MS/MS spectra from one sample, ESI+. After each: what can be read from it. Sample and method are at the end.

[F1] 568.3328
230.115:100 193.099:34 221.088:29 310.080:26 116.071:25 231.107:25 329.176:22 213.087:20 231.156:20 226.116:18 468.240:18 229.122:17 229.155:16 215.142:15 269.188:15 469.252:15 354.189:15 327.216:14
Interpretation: Small ions: 116.071 C5H10NO2+. No confident formula. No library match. tR 4.2 min.

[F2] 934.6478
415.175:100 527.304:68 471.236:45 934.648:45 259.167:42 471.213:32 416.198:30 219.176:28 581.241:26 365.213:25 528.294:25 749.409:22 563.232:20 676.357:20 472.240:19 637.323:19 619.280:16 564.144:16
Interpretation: Ion formula probably C56H88NO10+. This scan alone may not settle the call. (p = 0.67). tR 8.8 min.
Peak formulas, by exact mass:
- 219.176 C15H23O+
- 259.167 C17H23O2+
- 415.175 C23H27O7+
- 527.304 C31H43O7+
- 528.294 C30H42NO7+
- 581.241 C32H37O10+
- 934.648 precursor

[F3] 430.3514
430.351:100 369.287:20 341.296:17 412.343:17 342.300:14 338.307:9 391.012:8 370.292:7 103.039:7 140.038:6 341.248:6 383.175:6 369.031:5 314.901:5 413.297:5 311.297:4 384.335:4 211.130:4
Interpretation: Precursor loses H2O to 412.343. Candidate ion formulas, none certain: C24H48NO5+ (51% of fragment height). The first would be C24H47NO5 as [M+H]+. If C24H48NO5+: fragments: 412.343 C24H46NO4+, 342.300 C20H40NO3+, 338.307 C21H40NO2+, 311.297 C20H39O2+, 103.039 C4H7O3+. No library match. tR 6.7 min.

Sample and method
Source: Staphylococcus epidermidis
Acquired on: maXis
Study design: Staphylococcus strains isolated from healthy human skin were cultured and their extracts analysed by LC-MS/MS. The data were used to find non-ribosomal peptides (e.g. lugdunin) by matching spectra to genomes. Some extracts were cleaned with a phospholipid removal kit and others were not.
Sample: extract: methanol; medium: Tryptic Soy Broth; setting: healthy human skin isolate; material: bacterial culture supernatant extract
Data set: Staphylococcus healthy skin isolates
